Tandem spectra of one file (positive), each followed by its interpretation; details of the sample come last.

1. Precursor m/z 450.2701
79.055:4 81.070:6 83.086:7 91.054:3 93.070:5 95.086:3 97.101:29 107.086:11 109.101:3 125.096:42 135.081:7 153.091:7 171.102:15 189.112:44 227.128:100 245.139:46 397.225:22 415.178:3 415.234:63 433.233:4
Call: Ion formula probably C21H40NO9+. Retention time: 485 s.
Annotated peaks: 415.234: C21H35O8+; 245.139: C12H21O5+; 227.128: C12H19O4+; 189.112: C9H17O4+; 171.102: C9H15O3+; 153.091: C9H13O2+; 135.081: C9H11O+; 125.096: C8H13O+; 107.086: C8H11+; 97.101: C7H13+; 93.070: C7H9+; 83.086: C6H11+; 81.070: C6H9+

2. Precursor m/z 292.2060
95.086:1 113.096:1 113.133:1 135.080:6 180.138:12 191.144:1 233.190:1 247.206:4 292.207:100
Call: By mass alone: 113.133 C8H17+, 113.096 C7H13O+, 95.086 C7H11+. Formula: undetermined. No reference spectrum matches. Retention time: 510 s.

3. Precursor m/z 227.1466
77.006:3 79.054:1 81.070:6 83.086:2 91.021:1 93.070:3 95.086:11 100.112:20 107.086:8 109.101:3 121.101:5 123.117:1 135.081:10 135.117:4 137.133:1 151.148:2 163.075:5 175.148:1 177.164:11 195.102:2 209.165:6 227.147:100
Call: C13H23OS+; most likely C13H22OS as [M+H]+. No structure assigned. This scan alone may not settle the call. Confidence 0.82. Retention time: 522 s.
Annotated peaks: 227.147: C13H23OS+ precursor; 177.164: C13H21+; 175.148: C13H19+; 151.148: C11H19+; 137.133: C10H17+; 135.117: C10H15+; 135.081: C9H11O+; 123.117: C9H15+; 121.101: C9H13+; 109.101: C8H13+; 107.086: C8H11+; 95.086: C7H11+; 93.070: C7H9+; 91.021: C3H7OS+; 83.086: C6H11+; 81.070: C6H9+; 79.054: C6H7+; 77.006: C2H5OS+

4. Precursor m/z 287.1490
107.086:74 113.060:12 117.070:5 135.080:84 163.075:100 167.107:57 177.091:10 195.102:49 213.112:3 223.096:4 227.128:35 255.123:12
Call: C14H23O6+; most likely C14H22O6 as [M+H]+. No structure assigned. Confidence 0.97. Retention time: 526 s.
Annotated peaks: 255.123: C13H19O5+; 227.128: C12H19O4+; 223.096: C12H15O4+; 195.102: C11H15O3+; 177.091: C11H13O2+; 167.107: C10H15O2+; 135.080: C9H11O+; 117.070: C9H9+; 113.060: C6H9O2+; 107.086: C8H11+

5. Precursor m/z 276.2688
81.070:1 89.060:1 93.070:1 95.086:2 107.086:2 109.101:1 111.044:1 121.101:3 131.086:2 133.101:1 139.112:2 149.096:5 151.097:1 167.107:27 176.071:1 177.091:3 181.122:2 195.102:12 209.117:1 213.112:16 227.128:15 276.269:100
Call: Ion formula probably C19H34N+. This scan alone may not settle the call. Retention time: 501 s.

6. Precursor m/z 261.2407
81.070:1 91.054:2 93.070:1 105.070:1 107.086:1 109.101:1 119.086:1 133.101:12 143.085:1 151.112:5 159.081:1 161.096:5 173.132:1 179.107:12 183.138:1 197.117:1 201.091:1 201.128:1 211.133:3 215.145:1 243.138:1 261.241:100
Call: Formula: undetermined. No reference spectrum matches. Retention time: 488 s.

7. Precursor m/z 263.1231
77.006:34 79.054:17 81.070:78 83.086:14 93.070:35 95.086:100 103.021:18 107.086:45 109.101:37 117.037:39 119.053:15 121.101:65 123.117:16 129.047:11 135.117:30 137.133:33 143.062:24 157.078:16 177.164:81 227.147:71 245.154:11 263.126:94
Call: Mass differences fit HCl to 227.147. By mass alone: 137.133 C10H17+, 135.117 C10H15+, 123.117 C9H15+, 121.101 C9H13+, 109.101 C8H13+, 107.086 C8H11+, 95.086 C7H11+, 93.070 C7H9+, 83.086 C6H11+, 81.070 C6H9+, 79.054 C6H7+. Formula: undetermined. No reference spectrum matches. Retention time: 534 s.

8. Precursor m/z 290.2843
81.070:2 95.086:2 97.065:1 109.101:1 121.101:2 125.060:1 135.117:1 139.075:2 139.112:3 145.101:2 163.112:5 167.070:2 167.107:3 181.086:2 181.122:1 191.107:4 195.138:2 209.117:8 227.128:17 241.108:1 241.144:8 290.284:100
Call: By mass alone: 135.117 C10H15+, 121.101 C9H13+, 109.101 C8H13+, 95.086 C7H11+, 81.070 C6H9+. Formula: undetermined. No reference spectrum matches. Retention time: 532 s.

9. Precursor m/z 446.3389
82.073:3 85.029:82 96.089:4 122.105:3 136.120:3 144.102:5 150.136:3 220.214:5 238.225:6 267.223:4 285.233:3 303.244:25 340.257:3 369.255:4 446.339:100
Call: By mass alone: 85.029 C4H5O2+. Candidate ion formulas, none certain: C26H44N3O3+, score 0.17; C24H49NO4P+, score 0.12. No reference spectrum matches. Retention time: 532 s.

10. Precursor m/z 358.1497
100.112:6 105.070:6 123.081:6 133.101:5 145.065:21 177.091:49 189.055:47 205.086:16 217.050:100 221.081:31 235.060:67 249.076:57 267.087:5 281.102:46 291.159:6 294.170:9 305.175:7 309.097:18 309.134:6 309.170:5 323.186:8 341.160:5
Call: C16H24NO8+; most likely C16H20O8 as [M+NH4]+. No structure assigned. Class: Carboxylic acids and derivatives. Confidence 0.98. Retention time: 479 s.
Annotated peaks: 309.097: C15H17O7+; 281.102: C14H17O6+; 267.087: C13H15O6+; 249.076: C13H13O5+; 221.081: C12H13O4+; 205.086: C12H13O3+; 189.055: C11H9O3+; 177.091: C11H13O2+; 145.065: C10H9O+; 133.101: C10H13+; 123.081: C8H11O+; 105.070: C8H9+

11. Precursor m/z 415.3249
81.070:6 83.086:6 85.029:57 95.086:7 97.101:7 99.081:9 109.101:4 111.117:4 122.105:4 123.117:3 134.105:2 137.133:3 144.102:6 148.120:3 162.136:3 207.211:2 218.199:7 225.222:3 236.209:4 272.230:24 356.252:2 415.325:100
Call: By mass alone: 144.102 C7H14NO2+, 137.133 C10H17+, 123.117 C9H15+, 111.117 C8H15+, 109.101 C8H13+, 99.081 C6H11O+, 97.101 C7H13+, 95.086 C7H11+, 85.029 C4H5O2+, 83.086 C6H11+, 81.070 C6H9+. Formula: undetermined. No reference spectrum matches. Retention time: 533 s.

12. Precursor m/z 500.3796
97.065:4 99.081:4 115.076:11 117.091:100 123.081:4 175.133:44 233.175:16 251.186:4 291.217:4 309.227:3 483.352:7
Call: Likely PPG (8), CC(O)COC(C)COC(C)COC(C)COC(C)COC(C)COC(C)COC(C)CO (C24H50O9, [M+NH4]+). Class: Organooxygen compounds. Confidence 0.74. Retention time: 470 s.
Possible structures for C24H50O9 [M+NH4]+ (probability): PPG (8), CC(O)COC(C)COC(C)COC(C)COC(C)COC(C)COC(C)COC(C)CO, p=0.74; OCCCOCCCOCCCOCCCOCCCOCCCOCCCOCCCO, p=0.05; CC(O)COC(C)COC(C)COC(C)COCC(C)OCC(C)OCC(C)OCC(C)O, p=0.04; other, p=0.17
Annotated peaks: 483.352: C24H51O9+; 251.186: C12H27O5+; 233.175: C12H25O4+; 175.133: C9H19O3+; 117.091: C6H13O2+; 115.076: C6H11O2+; 99.081: C6H11O+

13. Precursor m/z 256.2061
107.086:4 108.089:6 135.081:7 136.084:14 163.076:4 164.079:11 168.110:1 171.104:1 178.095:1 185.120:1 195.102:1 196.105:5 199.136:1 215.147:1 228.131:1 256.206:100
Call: By mass alone: 107.086 C8H11+. Formula: undetermined. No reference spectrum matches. Retention time: 521 s.

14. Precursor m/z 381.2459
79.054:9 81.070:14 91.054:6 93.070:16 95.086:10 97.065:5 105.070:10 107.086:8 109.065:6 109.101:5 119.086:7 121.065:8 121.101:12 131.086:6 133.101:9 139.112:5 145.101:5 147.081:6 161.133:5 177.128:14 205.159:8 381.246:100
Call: By mass alone: 161.133 C12H17+, 145.101 C11H13+, 139.112 C9H15O+, 133.101 C10H13+, 131.086 C10H11+, 121.101 C9H13+, 121.065 C8H9O+, 119.086 C9H11+, 109.101 C8H13+, 109.065 C7H9O+, 107.086 C8H11+, 105.070 C8H9+, 97.065 C6H9O+, 95.086 C7H11+, 93.070 C7H9+, 91.054 C7H7+, 81.070 C6H9+, 79.054 C6H7+. Candidate ion formulas, none certain: C22H37O3S+, score 0.49. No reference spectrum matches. Retention time: 475 s.

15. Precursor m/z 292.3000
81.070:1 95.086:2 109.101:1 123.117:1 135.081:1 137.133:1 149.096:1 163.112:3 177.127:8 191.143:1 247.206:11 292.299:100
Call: By mass alone: 137.133 C10H17+, 123.117 C9H15+, 109.101 C8H13+, 95.086 C7H11+, 81.070 C6H9+. Formula: undetermined. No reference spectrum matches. Retention time: 531 s.

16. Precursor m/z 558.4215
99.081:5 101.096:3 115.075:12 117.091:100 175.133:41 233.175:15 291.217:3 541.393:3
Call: Tentatively PPG (9), CC(O)COC(C)COC(C)COC(C)COC(C)COC(C)COC(C)COC(C)COC(C)CO (C27H56O10, [M+NH4]+). Class: Organooxygen compounds. Confidence 0.66. Retention time: 513 s.
Possible structures for C27H56O10 [M+NH4]+ (probability): PPG (9), CC(O)COC(C)COC(C)COC(C)COC(C)COC(C)COC(C)COC(C)COC(C)CO, p=0.66; other, p=0.34
Annotated peaks: 233.175: C12H25O4+; 175.133: C9H19O3+; 117.091: C6H13O2+; 115.075: C6H11O2+; 99.081: C6H11O+

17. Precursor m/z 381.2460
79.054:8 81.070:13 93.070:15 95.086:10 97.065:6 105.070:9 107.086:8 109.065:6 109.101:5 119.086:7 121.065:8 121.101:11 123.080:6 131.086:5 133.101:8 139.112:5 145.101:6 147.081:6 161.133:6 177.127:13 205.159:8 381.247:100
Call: Candidate ion formulas, none certain: C22H37O3S+, score 0.56. Under C22H37O3S+: assigned ions: 205.159 C14H21O+, 177.127 C12H17O+, 161.133 C12H17+, 147.081 C10H11O+, 145.101 C11H13+, 139.112 C9H15O+, 133.101 C10H13+, 131.086 C10H11+, 123.080 C8H11O+, 121.101 C9H13+, 121.065 C8H9O+, 119.086 C9H11+, 109.101 C8H13+, 109.065 C7H9O+, 107.086 C8H11+, 105.070 C8H9+, 97.065 C6H9O+, 95.086 C7H11+, 93.070 C7H9+, 81.070 C6H9+, 79.054 C6H7+. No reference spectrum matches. Retention time: 496 s.

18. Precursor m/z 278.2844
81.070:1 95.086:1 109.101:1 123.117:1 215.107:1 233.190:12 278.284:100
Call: Ion formula probably C19H36N+. Retention time: 494 s.

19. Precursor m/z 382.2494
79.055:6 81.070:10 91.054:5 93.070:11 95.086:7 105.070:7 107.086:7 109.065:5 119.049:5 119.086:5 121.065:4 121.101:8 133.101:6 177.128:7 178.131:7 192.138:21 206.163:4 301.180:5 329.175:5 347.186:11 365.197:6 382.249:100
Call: By mass alone: 133.101 C10H13+, 121.101 C9H13+, 121.065 C8H9O+, 119.086 C9H11+, 109.065 C7H9O+, 107.086 C8H11+, 105.070 C8H9+, 95.086 C7H11+, 93.070 C7H9+, 91.054 C7H7+, 81.070 C6H9+, 79.055 C6H7+. Formula: undetermined. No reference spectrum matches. Retention time: 477 s.

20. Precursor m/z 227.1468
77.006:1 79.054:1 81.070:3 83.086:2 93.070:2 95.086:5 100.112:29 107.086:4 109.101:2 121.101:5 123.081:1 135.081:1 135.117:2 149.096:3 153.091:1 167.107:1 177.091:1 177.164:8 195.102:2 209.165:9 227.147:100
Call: The ion is C13H23OS+. This scan alone may not settle the call. Retention time: 482 s.

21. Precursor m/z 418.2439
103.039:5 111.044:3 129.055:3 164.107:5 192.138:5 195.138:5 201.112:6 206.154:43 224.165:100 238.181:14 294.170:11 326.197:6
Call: Ion formula probably C20H36NO8+. Confidence 0.74. Retention time: 481 s.
Annotated peaks: 326.197: C17H28NO5+; 238.181: C14H24NO2+; 224.165: C13H22NO2+; 206.154: C13H20NO+; 201.112: C10H17O4+; 195.138: C12H19O2+; 192.138: C12H18NO+; 164.107: C10H14NO+; 103.039: C4H7O3+

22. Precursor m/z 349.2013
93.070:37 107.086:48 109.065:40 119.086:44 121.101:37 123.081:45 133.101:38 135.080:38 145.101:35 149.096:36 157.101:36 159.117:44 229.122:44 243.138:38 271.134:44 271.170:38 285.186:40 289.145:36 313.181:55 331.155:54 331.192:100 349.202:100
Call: C20H29O5+; most likely C20H28O5 as [M+H]+. No structure assigned. Confidence 0.85. Retention time: 468 s.
Annotated peaks: 349.202: C20H29O5+ precursor; 331.192: C20H27O4+; 313.181: C20H25O3+; 289.145: C17H21O4+; 285.186: C19H25O2+; 271.170: C18H23O2+; 271.134: C17H19O3+; 243.138: C16H19O2+; 229.122: C15H17O2+; 159.117: C12H15+; 157.101: C12H13+; 149.096: C10H13O+; 145.101: C11H13+; 135.080: C9H11O+; 133.101: C10H13+; 123.081: C8H11O+; 121.101: C9H13+; 119.086: C9H11+; 109.065: C7H9O+; 107.086: C8H11+; 93.070: C7H9+

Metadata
Source given for the study: environmental samples
Acquired on: Q Exactive
Study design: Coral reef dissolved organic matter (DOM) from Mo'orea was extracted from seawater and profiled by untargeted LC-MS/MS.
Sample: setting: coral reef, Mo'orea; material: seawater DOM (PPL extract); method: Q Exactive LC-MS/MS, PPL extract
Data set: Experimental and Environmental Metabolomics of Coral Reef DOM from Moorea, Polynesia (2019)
